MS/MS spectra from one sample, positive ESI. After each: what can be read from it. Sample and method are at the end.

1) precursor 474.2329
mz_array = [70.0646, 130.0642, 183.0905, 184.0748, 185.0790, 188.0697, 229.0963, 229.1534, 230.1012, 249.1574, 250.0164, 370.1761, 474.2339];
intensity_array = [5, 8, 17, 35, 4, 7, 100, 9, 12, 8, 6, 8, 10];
Fragments with one fitting formula: 130.0642 C9H8N+, 70.0646 C4H8N+. tR 5.9 min.

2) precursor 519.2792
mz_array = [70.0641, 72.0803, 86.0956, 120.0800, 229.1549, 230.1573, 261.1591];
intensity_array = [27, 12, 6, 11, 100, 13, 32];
Fragments with one fitting formula: 120.0800 C8H10N+, 86.0956 C5H12N+, 72.0803 C4H10N+, 70.0641 C4H8N+. Often a marker: 70.0641 (proline immonium); isomers are possible. tR 6.2 min.

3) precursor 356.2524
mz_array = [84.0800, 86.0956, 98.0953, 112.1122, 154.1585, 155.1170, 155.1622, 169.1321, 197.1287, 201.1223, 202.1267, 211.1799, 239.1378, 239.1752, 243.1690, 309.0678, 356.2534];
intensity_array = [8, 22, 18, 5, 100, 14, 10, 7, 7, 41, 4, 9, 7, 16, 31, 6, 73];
Tentative formulas, best first: C18H34N3O4+ 0.70. If right, neutral C18H33N3O4, [M+H]+. Under C18H34N3O4+: fragments: 243.1690 C12H23N2O3+, 239.1752 C13H23N2O2+, 239.1378 C12H19N2O3+, 211.1799 C12H23N2O+, 201.1223 C9H17N2O3+, 197.1287 C10H17N2O2+, 169.1321 C9H17N2O+, 155.1170 C8H15N2O+, 154.1585 C10H20N+, 112.1122 C7H14N+, 98.0953 C6H12N+, 86.0956 C5H12N+, 84.0800 C5H10N+. tR 6.2 min.

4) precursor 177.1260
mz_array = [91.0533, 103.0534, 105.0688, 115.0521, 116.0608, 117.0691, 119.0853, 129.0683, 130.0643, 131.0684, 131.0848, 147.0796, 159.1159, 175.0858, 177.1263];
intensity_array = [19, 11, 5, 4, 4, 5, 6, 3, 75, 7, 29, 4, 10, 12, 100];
C12H17O+; most likely C12H16O as [M+H]+. No structure assigned. tR 5.2 min.

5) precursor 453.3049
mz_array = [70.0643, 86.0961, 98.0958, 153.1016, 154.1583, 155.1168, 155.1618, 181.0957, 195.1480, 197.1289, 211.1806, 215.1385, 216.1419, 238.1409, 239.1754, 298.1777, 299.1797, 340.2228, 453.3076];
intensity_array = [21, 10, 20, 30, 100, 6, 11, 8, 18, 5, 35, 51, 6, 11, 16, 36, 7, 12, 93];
C23H41N4O5+; most likely C23H40N4O5 as [M+H]+. No structure assigned. (p = 0.90). tR 6.3 min.
Fragment ions: m/z 70.0643 C4H8N+; m/z 86.0961 C5H12N+; m/z 98.0958 C6H12N+; m/z 153.1016 C8H13N2O+; m/z 154.1583 C10H20N+; m/z 155.1168 C8H15N2O+; m/z 181.0957 C9H13N2O2+; m/z 195.1480 C11H19N2O+; m/z 211.1806 C12H23N2O+; m/z 215.1385 C10H19N2O3+; m/z 239.1754 C13H23N2O2+; m/z 298.1777 C16H26O5+•; m/z 453.3076 C23H41N4O5+ (precursor)

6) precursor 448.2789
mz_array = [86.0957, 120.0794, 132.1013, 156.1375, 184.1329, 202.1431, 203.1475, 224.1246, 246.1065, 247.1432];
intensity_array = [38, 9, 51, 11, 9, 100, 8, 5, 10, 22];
Ion formula probably C24H38N3O5+. (p = 0.73). tR 5.4 min.
Fragment ions: m/z 86.0957 C5H12N+; m/z 120.0794 C8H10N+; m/z 132.1013 C6H14NO2+; m/z 156.1375 C9H18NO+; m/z 184.1329 C10H18NO2+; m/z 202.1431 C10H20NO3+; m/z 246.1065 C9H16N3O5+; m/z 247.1432 C14H19N2O2+

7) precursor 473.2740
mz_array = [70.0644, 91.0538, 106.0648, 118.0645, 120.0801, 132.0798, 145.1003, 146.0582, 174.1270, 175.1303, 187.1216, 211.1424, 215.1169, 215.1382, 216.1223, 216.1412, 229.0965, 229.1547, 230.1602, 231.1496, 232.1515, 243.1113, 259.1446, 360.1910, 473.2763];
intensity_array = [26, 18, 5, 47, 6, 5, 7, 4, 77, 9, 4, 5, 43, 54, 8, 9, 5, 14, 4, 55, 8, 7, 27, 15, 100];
Ion formula probably C25H37N4O5+. (p = 0.71). tR 6.0 min.
Fragment ions: m/z 70.0644 C4H8N+; m/z 91.0538 C7H7+; m/z 106.0648 C7H8N+; m/z 118.0645 C8H8N+; m/z 120.0801 C8H10N+; m/z 132.0798 C9H10N+; m/z 145.1003 C11H13+; m/z 146.0582 C9H8NO+; m/z 174.1270 C12H16N+; m/z 187.1216 C12H15N2+; m/z 211.1424 C11H19N2O2+; m/z 215.1169 C13H15N2O+; m/z 215.1382 C10H19N2O3+; m/z 229.0965 C13H13N2O2+; m/z 229.1547 C11H21N2O3+; m/z 243.1113 C14H15N2O2+; m/z 259.1446 C20H19+; m/z 473.2763 C25H37N4O5+ (precursor)

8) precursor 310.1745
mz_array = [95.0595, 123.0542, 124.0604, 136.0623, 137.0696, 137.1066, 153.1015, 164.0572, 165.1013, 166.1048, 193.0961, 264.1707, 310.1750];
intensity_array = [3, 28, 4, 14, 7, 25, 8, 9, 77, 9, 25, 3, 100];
C15H24N3O4+; most likely C15H23N3O4 as [M+H]+. No structure assigned. Class: Carboxylic acids and derivatives. (p = 0.85). tR 5.9 min.
Fragment ions: m/z 95.0595 C5H7N2+; m/z 123.0542 C6H7N2O+ loss of C9H17NO3; m/z 136.0623 C7H8N2O+•; m/z 137.0696 C7H9N2O+ loss of C8H15NO3; m/z 137.1066 C8H13N2+ loss of C7H11NO4; m/z 153.1015 C8H13N2O+ loss of C7H11NO3; m/z 164.0572 C8H8N2O2+•; m/z 165.1013 C9H13N2O+ loss of C6H11NO3; m/z 193.0961 C10H13N2O2+ loss of C5H11NO2; m/z 264.1707 C14H22N3O2+ loss of CH2O2; m/z 310.1750 C15H24N3O4+ (precursor)

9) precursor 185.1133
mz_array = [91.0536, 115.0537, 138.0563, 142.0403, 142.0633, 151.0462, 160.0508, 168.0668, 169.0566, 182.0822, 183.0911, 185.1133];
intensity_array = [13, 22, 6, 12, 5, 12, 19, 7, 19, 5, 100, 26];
Not annotated. tR 4.5 min.

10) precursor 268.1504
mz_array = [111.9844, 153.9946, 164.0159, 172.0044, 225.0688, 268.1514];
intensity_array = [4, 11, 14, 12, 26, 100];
The ion is C12H23NNaO4+. Another ion of the same compound would help confirm this. tR 6.3 min.

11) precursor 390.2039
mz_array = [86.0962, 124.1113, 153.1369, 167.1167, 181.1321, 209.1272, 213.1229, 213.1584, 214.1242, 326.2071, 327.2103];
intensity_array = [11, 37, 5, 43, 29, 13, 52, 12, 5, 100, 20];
Tentative formulas, best first: C17H32N3O5S+ 0.19. Fragments with one fitting formula: 124.1113 C8H14N+, 86.0962 C5H12N+. tR 4.7 min.

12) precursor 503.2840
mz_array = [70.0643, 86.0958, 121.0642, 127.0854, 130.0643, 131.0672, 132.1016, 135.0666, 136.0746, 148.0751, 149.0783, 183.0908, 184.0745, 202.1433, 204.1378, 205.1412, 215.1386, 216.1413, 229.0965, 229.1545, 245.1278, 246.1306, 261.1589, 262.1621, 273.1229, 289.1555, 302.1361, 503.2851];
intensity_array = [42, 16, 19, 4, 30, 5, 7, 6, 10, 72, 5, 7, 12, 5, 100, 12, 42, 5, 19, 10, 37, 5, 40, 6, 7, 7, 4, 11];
Ion formula probably C26H39N4O6+. Another ion of the same compound would help confirm this. (p = 0.58). tR 5.5 min.
Fragment ions: m/z 70.0643 C4H8N+; m/z 86.0958 C5H12N+; m/z 121.0642 C8H9O+; m/z 127.0854 C6H11N2O+; m/z 130.0643 C9H8N+; m/z 132.1016 C6H14NO2+; m/z 135.0666 C6H7N4+; m/z 136.0746 C8H10NO+; m/z 148.0751 C9H10NO+; m/z 183.0908 C12H11N2+; m/z 184.0745 C12H10NO+; m/z 202.1433 C10H20NO3+; m/z 204.1378 C13H18NO+; m/z 215.1386 C10H19N2O3+; m/z 229.0965 C13H13N2O2+; m/z 229.1545 C11H21N2O3+; m/z 245.1278 C14H17N2O2+; m/z 261.1589 C15H21N2O2+; m/z 273.1229 C15H17N2O3+; m/z 302.1361 C17H20NO4+; m/z 503.2851 C26H39N4O6+ (precursor)

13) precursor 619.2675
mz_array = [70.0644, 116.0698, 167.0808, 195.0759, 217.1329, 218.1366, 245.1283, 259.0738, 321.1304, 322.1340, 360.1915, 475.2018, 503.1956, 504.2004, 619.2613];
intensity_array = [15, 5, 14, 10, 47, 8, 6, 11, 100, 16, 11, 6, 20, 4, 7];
Fragments with one fitting formula: 116.0698 C5H10NO2+, 70.0644 C4H8N+. tR 5.1 min.

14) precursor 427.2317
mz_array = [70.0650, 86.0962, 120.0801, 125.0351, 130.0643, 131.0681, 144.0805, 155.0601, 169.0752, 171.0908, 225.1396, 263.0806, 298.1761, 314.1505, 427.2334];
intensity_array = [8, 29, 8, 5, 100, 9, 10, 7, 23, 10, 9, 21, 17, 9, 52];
Ion formula probably C23H31N4O4+. (p = 0.51). tR 6.1 min.
Fragment ions: m/z 70.0650 C4H8N+; m/z 86.0962 C5H12N+; m/z 120.0801 C8H10N+; m/z 130.0643 C9H8N+; m/z 144.0805 C10H10N+; m/z 155.0601 C10H7N2+; m/z 169.0752 C11H9N2+; m/z 171.0908 C11H11N2+; m/z 427.2334 C23H31N4O4+ (precursor)

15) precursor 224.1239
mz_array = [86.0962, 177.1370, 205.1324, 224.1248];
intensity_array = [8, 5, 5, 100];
The ion is C10H19NNaO3+. Another ion of the same compound would help confirm this. tR 5.5 min.

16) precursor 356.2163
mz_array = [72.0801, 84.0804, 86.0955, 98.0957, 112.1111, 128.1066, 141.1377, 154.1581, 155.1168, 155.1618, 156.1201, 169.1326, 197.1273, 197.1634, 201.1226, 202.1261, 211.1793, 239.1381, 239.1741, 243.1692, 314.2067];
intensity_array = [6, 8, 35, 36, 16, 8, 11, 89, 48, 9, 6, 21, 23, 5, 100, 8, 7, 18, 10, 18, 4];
Tentative formulas, best first: C17H30N3O5+ 0.34. Fragments with one fitting formula: 154.1581 C10H20N+, 141.1377 C8H17N2+, 112.1111 C7H14N+, 98.0957 C6H12N+, 86.0955 C5H12N+, 84.0804 C5H10N+, 72.0801 C4H10N+. Often a marker: 86.0955 (leucine or isoleucine immonium); isomers are possible. tR 6.2 min.

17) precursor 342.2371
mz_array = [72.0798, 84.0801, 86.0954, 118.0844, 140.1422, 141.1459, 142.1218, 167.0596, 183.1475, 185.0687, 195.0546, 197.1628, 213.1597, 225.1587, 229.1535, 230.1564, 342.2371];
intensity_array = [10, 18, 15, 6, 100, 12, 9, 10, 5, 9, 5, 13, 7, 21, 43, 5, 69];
C17H32N3O4+; most likely C17H31N3O4 as [M+H]+. No structure assigned. (p = 0.82). tR 4.7 min.
Fragment ions: m/z 72.0798 C4H10N+; m/z 84.0801 C5H10N+; m/z 86.0954 C5H12N+; m/z 118.0844 C5H12NO2+; m/z 140.1422 C9H18N+; m/z 142.1218 C8H16NO+; m/z 167.0596 C11H7N2+ loss of C6H25NO4; m/z 183.1475 C10H19N2O+ loss of C7H13NO3; m/z 185.0687 C11H9N2O+ loss of C6H23NO3; m/z 197.1628 C11H21N2O+ loss of C6H11NO3; m/z 213.1597 C11H21N2O2+ loss of C6H11NO2; m/z 225.1587 C12H21N2O2+ loss of C5H11NO2; m/z 229.1535 C11H21N2O3+ loss of C6H11NO; m/z 342.2371 C17H32N3O4+ (precursor)

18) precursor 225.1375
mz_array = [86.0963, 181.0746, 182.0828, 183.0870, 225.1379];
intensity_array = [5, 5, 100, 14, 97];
Tentatively 1-butyl-9H-pyrido[3,4-b]indole, CCCCc1nccc2c1[nH]c1ccccc12 or a related isomer (C15H16N2, [M+H]+). (p = 0.50). tR 6.0 min.
Fragment ions: m/z 86.0963 C5H12N+ loss of C10H5N; m/z 181.0746 C12H9N2+ loss of C3H8; m/z 182.0828 C12H10N2+•; m/z 225.1379 C15H17N2+ (precursor)
Possible structures for C15H16N2 [M+H]+ (probability): 1-(2-methylpropyl)-9H-pyrido[3,4-b]indole, CC(C)Cc1nccc2c1[nH]c1ccccc12 30%; 1-butyl-9H-pyrido[3,4-b]indole, CCCCc1nccc2c1[nH]c1ccccc12 16%; Marinoquinoline B, CC(C)Cc1nc2ccccc2c2cc[nH]c12 4%; not listed 50%

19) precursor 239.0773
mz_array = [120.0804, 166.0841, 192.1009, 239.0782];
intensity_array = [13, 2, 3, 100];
[M+Na]+ of C12H12N2O2; best candidate, uncertain: N-Acetyl-beta-oxotryptamine, CC(=O)NCC(=O)c1c[nH]c2ccccc12. Another ion of the same compound would help confirm this. (p = 0.65). tR 4.6 min.
Fragment ions: m/z 120.0804 C8H10N+ loss of C4H2NNaO2; m/z 239.0782 C12H12N2NaO2+ (precursor)

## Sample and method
Species: Burkholderia
Instrument: impact
Time: 48 h
Medium: LB
Extract: ethyl acetate
Project: Burkholderia trimethoprim LB
Repository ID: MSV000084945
